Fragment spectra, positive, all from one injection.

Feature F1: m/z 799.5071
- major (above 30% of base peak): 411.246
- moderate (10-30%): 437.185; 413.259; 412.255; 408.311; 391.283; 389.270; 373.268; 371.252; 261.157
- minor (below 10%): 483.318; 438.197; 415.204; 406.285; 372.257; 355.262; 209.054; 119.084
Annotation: The ion is C48H72NaO8+. This scan alone may not settle the call. Much of the strong signal is not assigned to this ion. It comes off at 6.0 min.

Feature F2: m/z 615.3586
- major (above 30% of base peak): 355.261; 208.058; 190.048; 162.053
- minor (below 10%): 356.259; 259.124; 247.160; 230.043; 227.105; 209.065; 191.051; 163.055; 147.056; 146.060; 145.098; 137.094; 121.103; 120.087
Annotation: Ion formula probably C34H51N2O8+. Likely class: Steroids and steroid derivatives. It comes off at 6.0 min.
Annotated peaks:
  356.259 = C23H34NO2+
  355.261 = C24H35O2+
  209.065 = C7H13O7+
  146.060 = C9H8NO+

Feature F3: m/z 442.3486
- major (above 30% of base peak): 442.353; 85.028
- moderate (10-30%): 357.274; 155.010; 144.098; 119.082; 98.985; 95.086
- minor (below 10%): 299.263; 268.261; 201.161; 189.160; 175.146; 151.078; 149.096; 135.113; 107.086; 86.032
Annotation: By mass alone: 149.096 C10H13O+, 107.086 C8H11+, 95.086 C7H11+, 85.028 C4H5O2+. It comes off at 6.2 min.

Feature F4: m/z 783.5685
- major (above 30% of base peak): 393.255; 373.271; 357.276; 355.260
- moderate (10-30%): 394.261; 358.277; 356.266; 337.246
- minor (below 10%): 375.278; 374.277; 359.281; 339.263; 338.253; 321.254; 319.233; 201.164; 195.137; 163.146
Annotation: Ion formula probably C48H77O8+. What was isolated is the M+2 isotope of that ion. It comes off at 6.3 min.

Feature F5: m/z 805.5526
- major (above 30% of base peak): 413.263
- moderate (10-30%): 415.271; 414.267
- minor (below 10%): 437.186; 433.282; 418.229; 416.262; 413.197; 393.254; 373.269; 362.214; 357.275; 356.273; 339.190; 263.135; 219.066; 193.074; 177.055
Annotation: Ion formula probably C48H78NaO8+. Another ion of the same compound would help confirm this. It comes off at 6.3 min.
Annotated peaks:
  413.263 = C24H38NaO4+
  413.197 = C24H29O6+
  373.269 = C22H38NaO3+
  357.275 = C22H38NaO2+
  219.066 = C12H11O4+

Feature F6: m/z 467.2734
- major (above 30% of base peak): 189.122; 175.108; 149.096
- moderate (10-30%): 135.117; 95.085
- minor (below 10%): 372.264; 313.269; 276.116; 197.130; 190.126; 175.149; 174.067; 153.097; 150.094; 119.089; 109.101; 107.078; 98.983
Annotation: By mass alone: 149.096 C10H13O+, 135.117 C10H15+, 109.101 C8H13+, 95.085 C7H11+. It comes off at 6.6 min.

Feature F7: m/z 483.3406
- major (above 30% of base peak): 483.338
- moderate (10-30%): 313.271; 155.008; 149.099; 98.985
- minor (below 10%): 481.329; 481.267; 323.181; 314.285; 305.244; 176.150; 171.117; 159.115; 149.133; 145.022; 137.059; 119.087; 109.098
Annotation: By mass alone: 171.117 C13H15+, 149.133 C11H17+. It comes off at 6.7 min.

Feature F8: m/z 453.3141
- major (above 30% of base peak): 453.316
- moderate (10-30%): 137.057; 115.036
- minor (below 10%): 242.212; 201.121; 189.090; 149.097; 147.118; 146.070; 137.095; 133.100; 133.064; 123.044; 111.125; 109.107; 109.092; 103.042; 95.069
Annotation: By mass alone: 133.100 C10H13+, 123.044 C7H7O2+. It comes off at 6.9 min.

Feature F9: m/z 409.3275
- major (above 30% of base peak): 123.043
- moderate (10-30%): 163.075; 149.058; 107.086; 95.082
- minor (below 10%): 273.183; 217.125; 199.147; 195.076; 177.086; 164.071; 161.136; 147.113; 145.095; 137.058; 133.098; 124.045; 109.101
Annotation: By mass alone: 109.101 C8H13+, 107.086 C8H11+. It comes off at 7.1 min.

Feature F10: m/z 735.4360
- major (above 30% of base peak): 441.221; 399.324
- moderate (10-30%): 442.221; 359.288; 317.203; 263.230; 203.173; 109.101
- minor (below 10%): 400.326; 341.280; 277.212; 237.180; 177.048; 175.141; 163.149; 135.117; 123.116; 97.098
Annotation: By mass alone: 163.149 C12H19+, 135.117 C10H15+, 123.116 C9H15+, 109.101 C8H13+. It comes off at 7.1 min.

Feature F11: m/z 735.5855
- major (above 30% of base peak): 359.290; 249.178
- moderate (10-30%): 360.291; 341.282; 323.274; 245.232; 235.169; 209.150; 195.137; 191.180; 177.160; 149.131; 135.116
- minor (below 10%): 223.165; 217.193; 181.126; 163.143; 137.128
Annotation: By mass alone: 163.143 C7H19N2O2+, 135.116 C10H15+. It comes off at 7.2 min.

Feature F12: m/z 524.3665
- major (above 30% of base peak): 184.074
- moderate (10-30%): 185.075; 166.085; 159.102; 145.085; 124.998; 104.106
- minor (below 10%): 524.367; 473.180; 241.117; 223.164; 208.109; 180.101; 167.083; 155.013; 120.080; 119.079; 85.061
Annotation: The ion is C26H55NO7P+. Likely class: Glycerophospholipids. This scan alone may not settle the call. It comes off at 7.3 min.
Annotated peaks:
  524.367 = C26H55NO7P+ precursor
  208.109 = C8H19NO3P+
  184.074 = C5H15NO4P+
  180.101 = C10H14NO2+
  167.083 = C6H16O3P+
  166.085 = C9H12NO2+
  120.080 = C8H10N+
  104.106 = C5H14NO+

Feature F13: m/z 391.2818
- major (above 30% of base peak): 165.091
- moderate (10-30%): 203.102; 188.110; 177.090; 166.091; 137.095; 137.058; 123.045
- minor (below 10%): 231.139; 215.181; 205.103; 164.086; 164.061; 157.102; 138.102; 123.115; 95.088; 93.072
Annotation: Tentatively 9'-Carboxy-alpha-chromanol, Cc1c(C)c2c(c(C)c1O)CCC(C)(CCCC(C)CCCC(C)C(=O)O)O2 (C24H38O4, [M+H]+). This scan alone may not settle the call. It comes off at 7.5 min.
Annotated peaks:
  177.090 = C11H13O2+
  165.091 = C10H13O2+
  157.102 = C12H13+
Candidates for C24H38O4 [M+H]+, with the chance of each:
  9'-Carboxy-alpha-chromanol, Cc1c(C)c2c(c(C)c1O)CCC(C)(CCCC(C)CCCC(C)C(=O)O)O2, p=0.50
  something else, p=0.50

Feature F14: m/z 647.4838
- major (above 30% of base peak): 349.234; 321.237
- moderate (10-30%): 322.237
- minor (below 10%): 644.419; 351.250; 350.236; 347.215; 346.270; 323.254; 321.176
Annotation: Ranked ion formulas (unconfirmed): C34H67N2O9+ (score 0.10, explains 83%). It comes off at 7.6 min.

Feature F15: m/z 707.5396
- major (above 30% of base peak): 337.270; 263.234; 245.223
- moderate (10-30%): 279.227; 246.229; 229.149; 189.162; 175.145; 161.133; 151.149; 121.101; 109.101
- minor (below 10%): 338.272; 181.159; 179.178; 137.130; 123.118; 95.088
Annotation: By mass alone: 161.133 C12H17+, 151.149 C11H19+, 121.101 C9H13+, 109.101 C8H13+. It comes off at 7.8 min.

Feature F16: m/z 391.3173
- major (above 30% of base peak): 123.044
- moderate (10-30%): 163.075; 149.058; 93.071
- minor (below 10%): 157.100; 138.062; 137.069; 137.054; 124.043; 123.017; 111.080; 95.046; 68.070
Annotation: Ranked ion formulas (unconfirmed): C23H44NaO3+ (score 0.09, explains 58%). It comes off at 7.8 min.

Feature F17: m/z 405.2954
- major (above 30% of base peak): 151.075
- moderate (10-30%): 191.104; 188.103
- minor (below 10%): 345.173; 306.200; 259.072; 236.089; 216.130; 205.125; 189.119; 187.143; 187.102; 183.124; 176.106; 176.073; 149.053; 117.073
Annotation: Ranked ion formulas (unconfirmed): C20H41N2O6+ (score 0.11, explains 33%). It comes off at 7.8 min.

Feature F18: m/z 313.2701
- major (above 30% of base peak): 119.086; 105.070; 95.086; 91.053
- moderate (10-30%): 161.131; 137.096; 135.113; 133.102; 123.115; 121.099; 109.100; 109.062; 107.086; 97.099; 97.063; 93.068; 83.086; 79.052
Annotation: By mass alone: 107.086 C8H11+, 105.070 C8H9+, 95.086 C7H11+, 83.086 C6H11+. It comes off at 7.8 min.

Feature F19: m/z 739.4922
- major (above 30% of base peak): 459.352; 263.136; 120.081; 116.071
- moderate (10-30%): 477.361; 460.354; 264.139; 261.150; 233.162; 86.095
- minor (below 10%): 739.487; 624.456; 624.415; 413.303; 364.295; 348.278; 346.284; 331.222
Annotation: By mass alone: 120.081 C8H10N+, 116.071 C5H10NO2+. It comes off at 7.9 min.

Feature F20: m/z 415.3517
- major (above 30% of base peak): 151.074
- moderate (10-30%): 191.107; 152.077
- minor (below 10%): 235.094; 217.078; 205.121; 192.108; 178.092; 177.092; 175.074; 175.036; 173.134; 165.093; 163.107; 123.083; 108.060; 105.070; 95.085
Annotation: Ranked ion formulas (unconfirmed): C23H47N2O4+ (score 0.41, explains 48%). It comes off at 8.9 min.

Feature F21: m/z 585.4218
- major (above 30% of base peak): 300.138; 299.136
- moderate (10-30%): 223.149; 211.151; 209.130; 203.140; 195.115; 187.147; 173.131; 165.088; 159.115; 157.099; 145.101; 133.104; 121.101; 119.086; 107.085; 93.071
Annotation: By mass alone: 145.101 C11H13+, 121.101 C9H13+, 119.086 C9H11+, 107.085 C8H11+. It comes off at 9.2 min.

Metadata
Species: Mus musculus
Acquired on: maXis
Study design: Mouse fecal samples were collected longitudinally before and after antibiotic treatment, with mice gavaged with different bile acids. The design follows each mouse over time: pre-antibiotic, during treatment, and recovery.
Preparation in this study: Fecal extracts analysed by LC-MS/MS on a maXis qTOF instrument; solvent blanks were run between samples.
Sample: method: maXis qTOF, LC-MS/MS; treatment: antibiotics (ampicillin, vancomycin, neomycin, metronidazole) and bile acid gavage; material: feces; time: before antibiotics
Dataset: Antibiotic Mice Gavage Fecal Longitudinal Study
Keywords: Bile Acids, Gavage Mice, Fecal Longitudinal
Accession: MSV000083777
